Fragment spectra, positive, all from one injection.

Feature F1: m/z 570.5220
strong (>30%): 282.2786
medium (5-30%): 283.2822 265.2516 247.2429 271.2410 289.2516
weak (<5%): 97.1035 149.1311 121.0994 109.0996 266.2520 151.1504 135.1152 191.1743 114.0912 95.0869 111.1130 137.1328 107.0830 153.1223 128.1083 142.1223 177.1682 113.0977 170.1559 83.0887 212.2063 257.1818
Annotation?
Tentative composition C38H68NO2+. Eluted at 10.4 min.

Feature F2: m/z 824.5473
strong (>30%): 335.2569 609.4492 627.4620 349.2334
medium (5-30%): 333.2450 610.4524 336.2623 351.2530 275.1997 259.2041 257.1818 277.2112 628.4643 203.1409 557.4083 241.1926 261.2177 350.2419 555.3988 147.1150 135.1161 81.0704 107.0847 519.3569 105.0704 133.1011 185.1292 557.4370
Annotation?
By mass alone: 107.0847 C8H11+. Eluted at 10.4 min.

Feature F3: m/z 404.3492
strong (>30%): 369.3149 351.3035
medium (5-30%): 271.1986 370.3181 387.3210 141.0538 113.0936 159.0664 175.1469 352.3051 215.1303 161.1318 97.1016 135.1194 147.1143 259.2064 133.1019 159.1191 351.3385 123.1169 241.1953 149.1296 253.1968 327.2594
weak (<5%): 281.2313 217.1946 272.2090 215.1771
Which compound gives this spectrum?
Losses from the precursor: NH3 to 387.3210. By mass alone: 141.0538 C7H9O3+. Eluted at 10.4 min.

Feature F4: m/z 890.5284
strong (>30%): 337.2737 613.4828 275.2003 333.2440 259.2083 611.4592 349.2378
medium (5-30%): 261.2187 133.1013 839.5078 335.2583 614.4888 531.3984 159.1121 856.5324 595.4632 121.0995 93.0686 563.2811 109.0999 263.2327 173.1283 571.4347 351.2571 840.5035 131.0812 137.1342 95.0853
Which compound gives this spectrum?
By mass alone: 109.0999 C8H13+, 95.0853 C7H11+, 93.0686 C7H9+. Eluted at 10.4 min.

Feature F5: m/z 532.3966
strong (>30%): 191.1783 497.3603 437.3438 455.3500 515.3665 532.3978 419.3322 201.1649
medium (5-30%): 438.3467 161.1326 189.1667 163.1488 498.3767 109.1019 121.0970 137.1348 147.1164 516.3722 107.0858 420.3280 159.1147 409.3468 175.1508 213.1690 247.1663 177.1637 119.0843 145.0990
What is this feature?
The ion is C32H54NO5+. Eluted at 10.4 min.

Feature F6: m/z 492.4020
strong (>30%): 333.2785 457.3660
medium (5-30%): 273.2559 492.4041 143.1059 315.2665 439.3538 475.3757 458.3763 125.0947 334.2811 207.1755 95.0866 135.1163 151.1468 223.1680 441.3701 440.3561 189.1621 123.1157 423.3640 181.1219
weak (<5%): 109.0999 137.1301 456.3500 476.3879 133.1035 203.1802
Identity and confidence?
Likely formula C30H50O4 ([M+NH4]+, ion C30H54NO4+). Estimated probability 0.98. Eluted at 10.4 min.
Assigned peaks: 492.4041 C30H54NO4+ precursor | 475.3757 C30H51O4+ (loss of NH3) | 457.3660 C30H49O3+ (loss of H2O + NH3) | 439.3538 C30H47O2+ (loss of 2 H2O + NH3) | 315.2665 C22H35O+ | 273.2559 C20H33+ | 223.1680 C14H23O2+ | 189.1621 C14H21+ | 181.1219 C11H17O2+ | 151.1468 C11H19+ | 143.1059 C8H15O2+ | 125.0947 C8H13O+ | 123.1157 C9H15+ | 109.0999 C8H13+
Possible structures for C30H50O4 [M+NH4]+ (probability): eichlerianic acid, C=C(C)C1CCC2(C)C(CCC3C(C4(C)CCC(C(C)(C)O)O4)CCC32C)C1(C)CCC(=O)O: 27% | other: 73%

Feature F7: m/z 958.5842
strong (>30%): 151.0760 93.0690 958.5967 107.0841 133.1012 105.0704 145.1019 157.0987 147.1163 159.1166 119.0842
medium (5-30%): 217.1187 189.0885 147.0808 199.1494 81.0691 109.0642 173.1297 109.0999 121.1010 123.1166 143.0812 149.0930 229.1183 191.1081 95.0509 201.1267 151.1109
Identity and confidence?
By mass alone: 151.1109 C10H15O+, 123.1166 C9H15+, 119.0842 C9H11+, 109.0999 C8H13+, 109.0642 C7H9O+, 107.0841 C8H11+, 93.0690 C7H9+, 81.0691 C6H9+. Eluted at 10.4 min.

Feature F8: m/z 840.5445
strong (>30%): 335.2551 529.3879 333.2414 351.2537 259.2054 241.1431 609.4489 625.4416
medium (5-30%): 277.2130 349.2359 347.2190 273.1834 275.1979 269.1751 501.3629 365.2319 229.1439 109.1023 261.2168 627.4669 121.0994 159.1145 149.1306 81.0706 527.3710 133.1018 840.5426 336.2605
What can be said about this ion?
Unknown. Eluted at 10.4 min.

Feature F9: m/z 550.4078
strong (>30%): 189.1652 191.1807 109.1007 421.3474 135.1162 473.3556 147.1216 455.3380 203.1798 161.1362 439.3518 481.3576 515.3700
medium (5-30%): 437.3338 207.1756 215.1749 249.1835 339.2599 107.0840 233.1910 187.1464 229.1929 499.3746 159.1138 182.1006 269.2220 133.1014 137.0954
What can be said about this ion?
Tentative composition C32H56NO6+. Eluted at 10.4 min.

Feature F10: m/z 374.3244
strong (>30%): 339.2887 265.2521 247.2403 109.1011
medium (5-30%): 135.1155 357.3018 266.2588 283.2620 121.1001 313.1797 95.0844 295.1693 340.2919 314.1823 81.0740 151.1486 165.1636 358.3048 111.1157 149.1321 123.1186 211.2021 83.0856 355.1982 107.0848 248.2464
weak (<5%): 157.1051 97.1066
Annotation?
The ion is C21H44NO4+. Eluted at 10.5 min.

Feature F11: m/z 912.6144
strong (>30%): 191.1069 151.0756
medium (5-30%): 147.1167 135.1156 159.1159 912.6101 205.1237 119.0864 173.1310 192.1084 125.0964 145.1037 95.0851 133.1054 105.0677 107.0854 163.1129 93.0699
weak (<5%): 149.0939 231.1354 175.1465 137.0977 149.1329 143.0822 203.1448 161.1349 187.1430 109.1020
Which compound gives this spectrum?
By mass alone: 173.1310 C13H17+, 159.1159 C12H15+, 107.0854 C8H11+, 95.0851 C7H11+, 93.0699 C7H9+. Eluted at 10.5 min.

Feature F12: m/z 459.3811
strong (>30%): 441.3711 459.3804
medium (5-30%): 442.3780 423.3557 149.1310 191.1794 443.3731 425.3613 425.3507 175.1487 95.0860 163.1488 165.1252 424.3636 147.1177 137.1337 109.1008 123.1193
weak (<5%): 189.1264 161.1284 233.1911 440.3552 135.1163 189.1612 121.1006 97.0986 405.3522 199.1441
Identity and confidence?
Tentative composition C30H51O3+. This ion alone may not settle the call. Estimated probability 0.77. Eluted at 10.5 min.
Assigned peaks: 459.3804 C30H51O3+ precursor | 442.3780 C30H50O2+• | 441.3711 C30H49O2+ (loss of H2O) | 189.1264 C13H17O+ | 165.1252 C11H17O+ | 109.1008 C8H13+

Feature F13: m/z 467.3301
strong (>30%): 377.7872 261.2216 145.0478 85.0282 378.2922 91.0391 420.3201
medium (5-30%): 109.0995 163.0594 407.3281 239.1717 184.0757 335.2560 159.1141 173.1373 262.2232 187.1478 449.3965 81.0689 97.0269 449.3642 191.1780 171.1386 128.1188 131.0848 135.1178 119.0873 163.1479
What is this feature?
By mass alone: 131.0848 C10H11+, 109.0995 C8H13+, 91.0391 C3H7O3+, 85.0282 C4H5O2+, 81.0689 C6H9+. Eluted at 10.5 min.

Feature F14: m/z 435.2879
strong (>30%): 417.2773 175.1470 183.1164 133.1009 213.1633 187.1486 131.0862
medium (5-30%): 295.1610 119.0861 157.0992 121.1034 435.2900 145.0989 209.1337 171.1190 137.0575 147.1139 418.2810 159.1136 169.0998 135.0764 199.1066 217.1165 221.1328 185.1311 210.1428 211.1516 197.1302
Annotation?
Tentative composition C29H39O3+. Eluted at 10.5 min.

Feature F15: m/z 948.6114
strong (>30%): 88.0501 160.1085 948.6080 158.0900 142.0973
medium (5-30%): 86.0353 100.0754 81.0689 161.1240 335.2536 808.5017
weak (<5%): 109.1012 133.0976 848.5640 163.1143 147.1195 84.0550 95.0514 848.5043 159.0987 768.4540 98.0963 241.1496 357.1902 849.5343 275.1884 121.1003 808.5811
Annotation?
By mass alone: 100.0754 C5H10NO+, 81.0689 C6H9+. Eluted at 10.5 min.

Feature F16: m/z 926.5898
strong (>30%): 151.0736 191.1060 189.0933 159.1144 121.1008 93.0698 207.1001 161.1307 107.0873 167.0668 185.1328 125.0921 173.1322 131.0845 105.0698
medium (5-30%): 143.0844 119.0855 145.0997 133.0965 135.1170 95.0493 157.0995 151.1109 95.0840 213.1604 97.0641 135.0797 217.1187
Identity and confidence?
By mass alone: 157.0995 C12H13+, 151.1109 C10H15O+, 145.0997 C11H13+, 143.0844 C11H11+, 135.0797 C9H11O+, 131.0845 C10H11+, 119.0855 C9H11+, 105.0698 C8H9+, 97.0641 C6H9O+, 95.0840 C7H11+, 95.0493 C6H7O+, 93.0698 C7H9+. Eluted at 10.5 min.

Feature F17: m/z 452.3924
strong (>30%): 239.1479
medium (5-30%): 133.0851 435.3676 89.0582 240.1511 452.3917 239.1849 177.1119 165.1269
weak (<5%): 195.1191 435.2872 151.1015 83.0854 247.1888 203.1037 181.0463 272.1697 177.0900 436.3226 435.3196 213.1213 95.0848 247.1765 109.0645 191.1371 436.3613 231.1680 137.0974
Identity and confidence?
Tentatively CCCCCCCCCCCCCCOCCOCCOCCOCCOCCO or a related isomer (C24H50O6, [M+NH4]+). Estimated probability 0.50. Eluted at 10.5 min.
Assigned peaks: 452.3917 C24H54NO6+ precursor | 239.1479 C10H23O6+ | 165.1269 C11H17O+
Possible structures for C24H50O6 [M+NH4]+ (probability): CCCCCCCCCCCCCCOCCOCCOCCOCCOCCO: 43% | CCCCCCCCCCCCC(C)OCCOCCOCCOCCOCCO (in silico): 5% | other: 52%

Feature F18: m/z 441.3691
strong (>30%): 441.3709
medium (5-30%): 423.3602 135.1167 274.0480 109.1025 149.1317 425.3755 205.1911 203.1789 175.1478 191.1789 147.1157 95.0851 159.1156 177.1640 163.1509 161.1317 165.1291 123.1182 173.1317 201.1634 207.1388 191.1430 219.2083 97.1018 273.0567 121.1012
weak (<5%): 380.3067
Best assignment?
The ion is C30H49O2+. Eluted at 10.6 min.

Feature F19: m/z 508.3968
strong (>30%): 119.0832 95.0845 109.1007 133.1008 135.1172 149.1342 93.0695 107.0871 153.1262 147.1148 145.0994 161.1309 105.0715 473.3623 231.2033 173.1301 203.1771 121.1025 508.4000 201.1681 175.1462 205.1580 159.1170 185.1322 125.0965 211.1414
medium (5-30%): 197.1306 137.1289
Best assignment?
Tentative composition C30H54NO5+. Eluted at 10.6 min.

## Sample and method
Source: Euphorbia lagascae
Acquired on: maXis
Material: whole plant, pooled specimens
Extract: ethyl acetate then acetonitrile
Method: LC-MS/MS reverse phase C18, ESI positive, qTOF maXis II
Setting: botanical garden greenhouse
Data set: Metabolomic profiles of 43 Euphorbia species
